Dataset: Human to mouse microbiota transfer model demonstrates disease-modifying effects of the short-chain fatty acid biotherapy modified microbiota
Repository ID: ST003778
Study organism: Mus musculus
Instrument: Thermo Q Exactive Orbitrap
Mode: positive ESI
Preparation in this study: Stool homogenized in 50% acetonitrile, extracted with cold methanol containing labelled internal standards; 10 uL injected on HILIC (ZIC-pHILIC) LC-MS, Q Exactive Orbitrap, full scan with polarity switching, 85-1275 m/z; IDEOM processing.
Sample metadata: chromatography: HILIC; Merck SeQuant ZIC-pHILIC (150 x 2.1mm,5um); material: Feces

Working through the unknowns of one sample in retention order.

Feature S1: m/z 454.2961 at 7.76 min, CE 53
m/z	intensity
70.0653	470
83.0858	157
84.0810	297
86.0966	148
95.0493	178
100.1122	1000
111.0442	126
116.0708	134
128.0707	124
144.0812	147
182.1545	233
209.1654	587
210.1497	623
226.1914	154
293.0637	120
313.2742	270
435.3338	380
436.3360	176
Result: Low-mass fragments fit 144.0812 C10H10N+, 128.0707 C6H10NO2+, 116.0708 C5H10NO2+, 111.0442 C6H7O2+, 100.1122 C6H14N+, 95.0493 C6H7O+, 86.0966 C5H12N+, 84.0810 C5H10N+, 83.0858 C6H11+, 70.0653 C4H8N+. Often a marker: 84.0810 (lysine or pipecolate immonium), 70.0653 (proline immonium); isomers are possible. No confident formula. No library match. The spectrum may be mixed.

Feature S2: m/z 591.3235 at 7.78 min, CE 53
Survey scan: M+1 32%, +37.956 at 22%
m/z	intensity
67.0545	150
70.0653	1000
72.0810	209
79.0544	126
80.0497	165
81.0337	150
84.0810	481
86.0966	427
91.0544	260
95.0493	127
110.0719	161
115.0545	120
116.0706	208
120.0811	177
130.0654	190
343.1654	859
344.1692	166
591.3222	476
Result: Low-mass fragments fit 130.0654 C9H8N+, 120.0811 C8H10N+, 116.0706 C5H10NO2+, 115.0545 C9H7+, 110.0719 C5H8N3+, 95.0493 C6H7O+, 91.0544 C7H7+, 86.0966 C5H12N+, 84.0810 C5H10N+, 81.0337 C5H5O+, 80.0497 C5H6N+, 79.0544 C6H7+, 72.0810 C4H10N+, 70.0653 C4H8N+, 67.0545 C5H7+. Often a marker: 130.0654 (indole methylene), 120.0811 (phenylalanine immonium), 110.0719 (histidine immonium); isomers are possible. No confident formula. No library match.

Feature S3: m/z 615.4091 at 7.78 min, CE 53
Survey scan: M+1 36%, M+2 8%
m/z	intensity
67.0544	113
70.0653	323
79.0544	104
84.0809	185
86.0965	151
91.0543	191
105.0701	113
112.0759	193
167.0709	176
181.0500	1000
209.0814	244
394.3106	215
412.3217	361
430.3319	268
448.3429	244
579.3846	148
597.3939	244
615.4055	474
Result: Low-mass fragments fit 167.0709 C9H11O3+, 112.0759 C6H10NO+, 105.0701 C8H9+, 91.0543 C7H7+, 86.0965 C5H12N+, 84.0809 C5H10N+, 79.0544 C6H7+, 70.0653 C4H8N+, 67.0544 C5H7+. Often a marker: 91.0543 (benzyl or tropylium), 86.0965 (leucine or isoleucine immonium), 84.0809 (lysine or pipecolate immonium); isomers are possible. No confident formula. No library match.

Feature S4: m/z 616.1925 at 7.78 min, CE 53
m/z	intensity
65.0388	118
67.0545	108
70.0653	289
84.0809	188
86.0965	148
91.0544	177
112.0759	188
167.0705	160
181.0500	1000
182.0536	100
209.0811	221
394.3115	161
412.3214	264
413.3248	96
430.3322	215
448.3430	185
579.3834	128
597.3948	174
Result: Low-mass fragments fit 112.0759 C6H10NO+, 91.0544 C7H7+, 86.0965 C5H12N+, 84.0809 C5H10N+, 70.0653 C4H8N+, 67.0545 C5H7+, 65.0388 C5H5+. Often a marker: 91.0544 (benzyl or tropylium), 84.0809 (lysine or pipecolate immonium), 70.0653 (proline immonium); isomers are possible. No confident formula. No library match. The spectrum may be mixed.

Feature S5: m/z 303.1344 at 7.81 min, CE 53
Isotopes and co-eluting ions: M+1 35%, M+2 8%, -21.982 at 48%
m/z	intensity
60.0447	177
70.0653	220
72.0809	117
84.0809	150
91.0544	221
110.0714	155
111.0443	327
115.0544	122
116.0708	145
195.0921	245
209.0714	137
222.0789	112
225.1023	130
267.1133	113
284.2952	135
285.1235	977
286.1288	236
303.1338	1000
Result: [M+H]+ of C16H18N2O4; a weak lead is Aspergillspin B, OCC(O)C(O)CC(O)c1nccc2c1[nH]c1ccccc12 or something close to it. Estimated probability 0.50.
Fragment ions: 303.1338 = C16H19N2O4+ precursor; 285.1235 = C16H17N2O3+; 267.1133 = C16H15N2O2+; 225.1023 = C14H13N2O+; 222.0789 = C14H10N2O+•; 209.0714 = C13H9N2O+; 195.0921 = C13H11N2+; 116.0708 = C5H10NO2+; 115.0544 = C9H7+; 111.0443 = C6H7O2+; 91.0544 = C7H7+; 84.0809 = C5H10N+; 72.0809 = C4H10N+; 70.0653 = C4H8N+; 60.0447 = C2H6NO+
Possible structures for C16H18N2O4 [M+H]+ (probability): Aspergillspin B, OCC(O)C(O)CC(O)c1nccc2c1[nH]c1ccccc12 (39%); not listed (61%)

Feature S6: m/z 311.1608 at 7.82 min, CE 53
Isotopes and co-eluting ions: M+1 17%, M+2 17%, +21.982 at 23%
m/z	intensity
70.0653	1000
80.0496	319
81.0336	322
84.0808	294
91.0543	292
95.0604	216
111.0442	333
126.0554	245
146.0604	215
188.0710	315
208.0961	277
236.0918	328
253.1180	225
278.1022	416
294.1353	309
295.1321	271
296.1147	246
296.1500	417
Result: Tentative composition C15H23N2O5+. Estimated probability 0.61.
Fragment ions: 253.1180 = C12H17N2O4+; 236.0918 = C12H14NO4+; 146.0604 = C9H8NO+; 126.0554 = C6H8NO2+; 111.0442 = C6H7O2+; 95.0604 = C5H7N2+; 91.0543 = C7H7+; 84.0808 = C5H10N+; 81.0336 = C5H5O+; 80.0496 = C5H6N+; 70.0653 = C4H8N+

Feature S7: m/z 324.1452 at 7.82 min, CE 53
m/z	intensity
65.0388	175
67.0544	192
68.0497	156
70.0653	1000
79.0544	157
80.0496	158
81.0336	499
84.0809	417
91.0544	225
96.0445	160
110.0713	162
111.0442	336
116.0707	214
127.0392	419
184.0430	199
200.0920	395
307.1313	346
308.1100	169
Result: Ranked ion formulas (unconfirmed): C16H22NO6+, score 0.56. Under C16H22NO6+: fragments: 200.0920 C9H14NO4+, 127.0392 C6H7O3+, 111.0442 C6H7O2+, 91.0544 C7H7+, 81.0336 C5H5O+, 79.0544 C6H7+, 67.0544 C5H7+, 65.0388 C5H5+. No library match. The spectrum may be mixed.

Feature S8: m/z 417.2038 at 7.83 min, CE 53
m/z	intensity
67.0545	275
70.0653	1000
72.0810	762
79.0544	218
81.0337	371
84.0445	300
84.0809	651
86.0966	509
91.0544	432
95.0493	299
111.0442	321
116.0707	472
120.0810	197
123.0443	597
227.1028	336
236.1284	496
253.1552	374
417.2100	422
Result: Low-mass fragments fit 123.0443 C7H7O2+, 120.0810 C8H10N+, 116.0707 C5H10NO2+, 111.0442 C6H7O2+, 95.0493 C6H7O+, 91.0544 C7H7+, 86.0966 C5H12N+, 84.0809 C5H10N+, 84.0445 C4H6NO+, 81.0337 C5H5O+, 79.0544 C6H7+, 72.0810 C4H10N+, 70.0653 C4H8N+, 67.0545 C5H7+. Often a marker: 120.0810 (phenylalanine immonium), 91.0544 (benzyl or tropylium), 86.0966 (leucine or isoleucine immonium); isomers are possible. Ranked ion formulas (unconfirmed): C22H29N2O6+, score 0.19. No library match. The spectrum may be mixed.

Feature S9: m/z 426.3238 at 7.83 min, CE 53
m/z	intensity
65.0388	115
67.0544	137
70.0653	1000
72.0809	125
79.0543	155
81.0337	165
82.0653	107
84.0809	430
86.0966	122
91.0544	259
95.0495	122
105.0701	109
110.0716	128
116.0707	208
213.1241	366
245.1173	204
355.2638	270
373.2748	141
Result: Low-mass fragments fit 116.0707 C5H10NO2+, 110.0716 C5H8N3+, 105.0701 C8H9+, 95.0495 C6H7O+, 91.0544 C7H7+, 86.0966 C5H12N+, 84.0809 C5H10N+, 82.0653 C5H8N+, 81.0337 C5H5O+, 79.0543 C6H7+, 72.0809 C4H10N+, 70.0653 C4H8N+, 67.0544 C5H7+, 65.0388 C5H5+. Often a marker: 91.0544 (benzyl or tropylium), 84.0809 (lysine or pipecolate immonium), 70.0653 (proline immonium); isomers are possible. No confident formula. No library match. The spectrum may be mixed.

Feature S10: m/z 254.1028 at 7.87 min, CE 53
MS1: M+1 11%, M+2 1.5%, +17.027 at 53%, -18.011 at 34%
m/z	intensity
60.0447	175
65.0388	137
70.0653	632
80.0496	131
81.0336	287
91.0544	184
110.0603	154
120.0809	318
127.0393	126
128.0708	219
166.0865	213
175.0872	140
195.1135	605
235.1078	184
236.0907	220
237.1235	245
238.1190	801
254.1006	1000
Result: Low-mass fragments fit 128.0708 C6H10NO2+, 127.0393 C6H7O3+, 120.0809 C8H10N+, 110.0603 C6H8NO+, 91.0544 C7H7+, 81.0336 C5H5O+, 80.0496 C5H6N+, 70.0653 C4H8N+, 65.0388 C5H5+, 60.0447 C2H6NO+. Often a marker: 120.0809 (phenylalanine immonium), 91.0544 (benzyl or tropylium), 70.0653 (proline immonium); isomers are possible. No confident formula. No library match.

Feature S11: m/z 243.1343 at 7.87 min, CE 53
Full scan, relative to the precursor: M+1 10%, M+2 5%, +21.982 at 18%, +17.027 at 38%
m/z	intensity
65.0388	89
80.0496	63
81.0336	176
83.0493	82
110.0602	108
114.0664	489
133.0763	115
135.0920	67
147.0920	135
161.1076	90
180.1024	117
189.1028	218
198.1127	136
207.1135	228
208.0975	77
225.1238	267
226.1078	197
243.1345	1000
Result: Composition C11H19N2O4+; not identified further. Estimated probability 0.90.
Fragment ions: 243.1345 = C11H19N2O4+ precursor; 226.1078 = C11H16NO4+; 225.1238 = C11H17N2O3+; 208.0975 = C11H14NO3+; 207.1135 = C11H15N2O2+; 198.1127 = C10H16NO3+; 189.1028 = C11H13N2O+; 180.1024 = C10H14NO2+; 161.1076 = C10H13N2+; 147.0920 = C9H11N2+; 135.0920 = C8H11N2+; 133.0763 = C8H9N2+; 110.0602 = C6H8NO+; 83.0493 = C5H7O+; 81.0336 = C5H5O+; 80.0496 = C5H6N+; 65.0388 = C5H5+

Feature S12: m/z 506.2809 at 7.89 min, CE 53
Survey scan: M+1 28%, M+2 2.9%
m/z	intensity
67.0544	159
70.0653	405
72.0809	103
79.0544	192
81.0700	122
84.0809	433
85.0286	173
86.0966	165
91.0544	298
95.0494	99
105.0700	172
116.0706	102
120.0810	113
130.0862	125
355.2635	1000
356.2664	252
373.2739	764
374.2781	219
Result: Low-mass fragments fit 130.0862 C6H12NO2+, 120.0810 C8H10N+, 116.0706 C5H10NO2+, 105.0700 C8H9+, 95.0494 C6H7O+, 91.0544 C7H7+, 86.0966 C5H12N+, 85.0286 C4H5O2+, 84.0809 C5H10N+, 81.0700 C6H9+, 79.0544 C6H7+, 72.0809 C4H10N+, 70.0653 C4H8N+, 67.0544 C5H7+. Often a marker: 91.0544 (benzyl or tropylium), 86.0966 (leucine or isoleucine immonium), 84.0809 (lysine or pipecolate immonium); isomers are possible. No confident formula. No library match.

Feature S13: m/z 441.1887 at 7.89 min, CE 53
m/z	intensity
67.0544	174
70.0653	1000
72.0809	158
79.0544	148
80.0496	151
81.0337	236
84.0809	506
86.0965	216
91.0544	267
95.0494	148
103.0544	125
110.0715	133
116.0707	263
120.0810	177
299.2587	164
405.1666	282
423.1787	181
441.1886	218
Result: Ranked ion formulas (unconfirmed): C21H25N6O5+, score 0.68; C20H29N2O9+, score 0.14; C21H33N2O4S2+, score 0.10. Top candidate: [M+H]+ of C21H24N6O5. Under C21H25N6O5+: peaks explained: 423.1787 C21H23N6O4+, 405.1666 C21H21N6O3+, 120.0810 C8H10N+, 116.0707 C5H10NO2+, 110.0715 C5H8N3+, 103.0544 C8H7+, 95.0494 C6H7O+, 91.0544 C7H7+, 86.0965 C5H12N+, 84.0809 C5H10N+, 81.0337 C5H5O+, 80.0496 C5H6N+, 79.0544 C6H7+, 72.0809 C4H10N+, 70.0653 C4H8N+, 67.0544 C5H7+. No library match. The spectrum may be mixed.

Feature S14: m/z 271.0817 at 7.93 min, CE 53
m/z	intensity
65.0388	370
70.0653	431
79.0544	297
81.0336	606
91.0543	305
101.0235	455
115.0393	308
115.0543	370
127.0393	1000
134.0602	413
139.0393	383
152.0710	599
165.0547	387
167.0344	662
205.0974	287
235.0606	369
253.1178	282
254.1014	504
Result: Losses from the precursor: 2 H2O to 235.0606, C5H8O4 to 139.0393. Low-mass fragments fit 152.0710 C8H10NO2+, 139.0393 C7H7O3+, 127.0393 C6H7O3+, 115.0393 C5H7O3+, 101.0235 C4H5O3+, 91.0543 C7H7+, 81.0336 C5H5O+, 79.0544 C6H7+, 70.0653 C4H8N+, 65.0388 C5H5+. Often a marker: 91.0543 (benzyl or tropylium), 70.0653 (proline immonium); isomers are possible. No confident formula. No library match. The spectrum may be mixed.

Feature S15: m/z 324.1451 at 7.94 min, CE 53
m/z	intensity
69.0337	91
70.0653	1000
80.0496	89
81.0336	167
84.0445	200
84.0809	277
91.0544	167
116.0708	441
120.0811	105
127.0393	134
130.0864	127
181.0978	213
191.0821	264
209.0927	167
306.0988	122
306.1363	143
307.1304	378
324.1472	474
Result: Low-mass fragments fit 130.0864 C6H12NO2+, 127.0393 C6H7O3+, 120.0811 C8H10N+, 116.0708 C5H10NO2+, 91.0544 C7H7+, 84.0809 C5H10N+, 84.0445 C4H6NO+, 81.0336 C5H5O+, 80.0496 C5H6N+, 70.0653 C4H8N+, 69.0337 C4H5O+. Often a marker: 91.0544 (benzyl or tropylium), 84.0809 (lysine or pipecolate immonium), 84.0445 (glutamate or glutamine fragment); isomers are possible. No confident formula. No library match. The spectrum may be mixed.

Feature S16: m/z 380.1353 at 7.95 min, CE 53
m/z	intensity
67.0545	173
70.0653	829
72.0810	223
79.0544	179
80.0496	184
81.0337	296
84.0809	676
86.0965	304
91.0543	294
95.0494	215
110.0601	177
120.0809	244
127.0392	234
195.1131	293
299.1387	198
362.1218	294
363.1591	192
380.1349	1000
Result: Low-mass fragments fit 127.0392 C6H7O3+, 120.0809 C8H10N+, 110.0601 C6H8NO+, 95.0494 C6H7O+, 91.0543 C7H7+, 86.0965 C5H12N+, 84.0809 C5H10N+, 81.0337 C5H5O+, 80.0496 C5H6N+, 79.0544 C6H7+, 72.0810 C4H10N+, 70.0653 C4H8N+, 67.0545 C5H7+. Often a marker: 120.0809 (phenylalanine immonium), 91.0543 (benzyl or tropylium), 86.0965 (leucine or isoleucine immonium); isomers are possible. No confident formula. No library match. The spectrum may be mixed.

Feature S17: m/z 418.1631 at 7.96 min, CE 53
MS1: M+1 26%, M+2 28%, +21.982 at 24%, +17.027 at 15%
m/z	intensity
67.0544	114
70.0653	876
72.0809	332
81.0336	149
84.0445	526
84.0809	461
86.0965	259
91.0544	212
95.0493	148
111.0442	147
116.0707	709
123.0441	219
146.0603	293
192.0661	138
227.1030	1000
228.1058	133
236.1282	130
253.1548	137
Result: Low-mass fragments fit 123.0441 C7H7O2+, 116.0707 C5H10NO2+, 111.0442 C6H7O2+, 95.0493 C6H7O+, 91.0544 C7H7+, 86.0965 C5H12N+, 84.0809 C5H10N+, 84.0445 C4H6NO+, 81.0336 C5H5O+, 72.0809 C4H10N+, 70.0653 C4H8N+, 67.0544 C5H7+. Often a marker: 91.0544 (benzyl or tropylium), 86.0965 (leucine or isoleucine immonium), 84.0809 (lysine or pipecolate immonium); isomers are possible. No confident formula. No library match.

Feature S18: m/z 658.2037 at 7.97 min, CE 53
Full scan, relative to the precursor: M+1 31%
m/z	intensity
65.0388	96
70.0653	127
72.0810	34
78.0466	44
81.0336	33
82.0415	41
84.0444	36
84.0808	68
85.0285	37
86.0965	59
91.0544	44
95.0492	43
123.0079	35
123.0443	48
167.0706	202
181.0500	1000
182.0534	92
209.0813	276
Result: Low-mass fragments fit 167.0706 C9H11O3+, 86.0965 C5H12N+, 84.0808 C5H10N+, 70.0653 C4H8N+, 65.0388 C5H5+. No confident formula. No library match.

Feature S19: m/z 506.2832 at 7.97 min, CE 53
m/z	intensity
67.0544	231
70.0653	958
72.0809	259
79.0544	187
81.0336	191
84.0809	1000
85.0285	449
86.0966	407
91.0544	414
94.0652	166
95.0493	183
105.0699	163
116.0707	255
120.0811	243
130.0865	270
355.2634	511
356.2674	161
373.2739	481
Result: Low-mass fragments fit 130.0865 C6H12NO2+, 120.0811 C8H10N+, 116.0707 C5H10NO2+, 105.0699 C8H9+, 95.0493 C6H7O+, 94.0652 C6H8N+, 91.0544 C7H7+, 86.0966 C5H12N+, 85.0285 C4H5O2+, 84.0809 C5H10N+, 81.0336 C5H5O+, 79.0544 C6H7+, 72.0809 C4H10N+, 70.0653 C4H8N+, 67.0544 C5H7+. Often a marker: 120.0811 (phenylalanine immonium), 91.0544 (benzyl or tropylium), 86.0966 (leucine or isoleucine immonium); isomers are possible. Ranked ion formulas (unconfirmed): C31H41NO3P+, score 0.09. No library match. The spectrum may be mixed.

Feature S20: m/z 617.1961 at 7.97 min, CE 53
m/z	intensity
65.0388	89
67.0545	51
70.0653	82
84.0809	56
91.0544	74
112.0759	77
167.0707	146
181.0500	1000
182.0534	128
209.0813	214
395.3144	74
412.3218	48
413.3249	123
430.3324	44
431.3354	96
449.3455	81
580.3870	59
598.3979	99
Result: Low-mass fragments fit 167.0707 C9H11O3+, 112.0759 C6H10NO+, 91.0544 C7H7+, 84.0809 C5H10N+, 70.0653 C4H8N+, 67.0545 C5H7+, 65.0388 C5H5+. Ranked ion formulas (unconfirmed): C22H38N2O16P+, score 0.22. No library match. The spectrum may be mixed.

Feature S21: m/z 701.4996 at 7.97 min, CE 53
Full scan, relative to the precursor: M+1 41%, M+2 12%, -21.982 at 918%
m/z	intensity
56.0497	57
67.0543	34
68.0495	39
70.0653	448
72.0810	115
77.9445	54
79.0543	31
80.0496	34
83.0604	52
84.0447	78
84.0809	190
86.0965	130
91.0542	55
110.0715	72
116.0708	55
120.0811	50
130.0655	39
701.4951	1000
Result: Low-mass fragments fit 130.0655 C9H8N+, 120.0811 C8H10N+, 116.0708 C5H10NO2+, 110.0715 C5H8N3+, 91.0542 C7H7+, 86.0965 C5H12N+, 84.0809 C5H10N+, 84.0447 C4H6NO+, 83.0604 C4H7N2+, 80.0496 C5H6N+, 79.0543 C6H7+, 72.0810 C4H10N+, 70.0653 C4H8N+, 68.0495 C4H6N+, 67.0543 C5H7+, 56.0497 C3H6N+. Often a marker: 110.0715 (histidine immonium), 86.0965 (leucine or isoleucine immonium), 84.0809 (lysine or pipecolate immonium); isomers are possible. No confident formula. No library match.

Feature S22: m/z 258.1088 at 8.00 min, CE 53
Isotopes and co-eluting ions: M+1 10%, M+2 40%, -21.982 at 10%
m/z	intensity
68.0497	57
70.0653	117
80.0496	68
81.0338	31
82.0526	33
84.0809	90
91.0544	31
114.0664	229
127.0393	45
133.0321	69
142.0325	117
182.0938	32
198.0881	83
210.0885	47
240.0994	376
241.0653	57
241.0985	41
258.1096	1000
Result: Tentative composition C10H16N3O5+. Estimated probability 0.76.
Fragment ions: 258.1096 = C10H16N3O5+ precursor; 210.0885 = C9H12N3O3+; 198.0881 = C8H12N3O3+; 127.0393 = C6H7O3+; 114.0664 = C4H8N3O+; 91.0544 = C7H7+; 84.0809 = C5H10N+; 81.0338 = C5H5O+; 80.0496 = C5H6N+; 70.0653 = C4H8N+; 68.0497 = C4H6N+

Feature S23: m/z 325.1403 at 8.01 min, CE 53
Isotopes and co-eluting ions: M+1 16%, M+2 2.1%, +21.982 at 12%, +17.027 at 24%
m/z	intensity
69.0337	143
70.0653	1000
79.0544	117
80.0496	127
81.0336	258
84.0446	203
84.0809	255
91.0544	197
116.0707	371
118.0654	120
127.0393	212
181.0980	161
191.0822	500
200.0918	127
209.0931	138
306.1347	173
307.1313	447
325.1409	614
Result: Tentative composition C15H21N2O6+. Estimated probability 0.62.
Fragment ions: 325.1409 = C15H21N2O6+ precursor; 209.0931 = C10H13N2O3+; 200.0918 = C9H14NO4+; 191.0822 = C10H11N2O2+; 181.0980 = C9H13N2O2+; 127.0393 = C6H7O3+; 118.0654 = C8H8N+; 116.0707 = C5H10NO2+; 91.0544 = C7H7+; 84.0809 = C5H10N+; 84.0446 = C4H6NO+; 81.0336 = C5H5O+; 80.0496 = C5H6N+; 79.0544 = C6H7+; 70.0653 = C4H8N+; 69.0337 = C4H5O+

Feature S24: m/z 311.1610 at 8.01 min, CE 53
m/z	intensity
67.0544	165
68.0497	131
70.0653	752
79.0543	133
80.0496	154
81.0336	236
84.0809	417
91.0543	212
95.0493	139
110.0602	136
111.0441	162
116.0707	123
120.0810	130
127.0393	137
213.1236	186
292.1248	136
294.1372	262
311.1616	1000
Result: Tentative composition C15H23N2O5+. Estimated probability 0.73. The spectrum may be mixed.
Fragment ions: 311.1616 = C15H23N2O5+ precursor; 213.1236 = C10H17N2O3+; 127.0393 = C6H7O3+; 120.0810 = C8H10N+; 116.0707 = C5H10NO2+; 111.0441 = C6H7O2+; 110.0602 = C6H8NO+; 95.0493 = C6H7O+; 91.0543 = C7H7+; 84.0809 = C5H10N+; 81.0336 = C5H5O+; 80.0496 = C5H6N+; 79.0543 = C6H7+; 70.0653 = C4H8N+; 68.0497 = C4H6N+; 67.0544 = C5H7+

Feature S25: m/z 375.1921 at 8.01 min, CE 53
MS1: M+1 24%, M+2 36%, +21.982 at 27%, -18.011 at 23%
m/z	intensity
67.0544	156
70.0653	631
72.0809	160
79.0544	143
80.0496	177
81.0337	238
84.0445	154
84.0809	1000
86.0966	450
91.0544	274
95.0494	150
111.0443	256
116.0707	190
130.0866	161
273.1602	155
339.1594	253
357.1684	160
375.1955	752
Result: Ranked ion formulas (unconfirmed): C20H27N2O5+, score 0.57. Under C20H27N2O5+: assigned ions: 273.1602 C16H21N2O2+, 130.0866 C6H12NO2+, 116.0707 C5H10NO2+, 111.0443 C6H7O2+, 95.0494 C6H7O+, 91.0544 C7H7+, 86.0966 C5H12N+, 84.0809 C5H10N+, 84.0445 C4H6NO+, 81.0337 C5H5O+, 80.0496 C5H6N+, 79.0544 C6H7+, 72.0809 C4H10N+, 70.0653 C4H8N+, 67.0544 C5H7+. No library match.
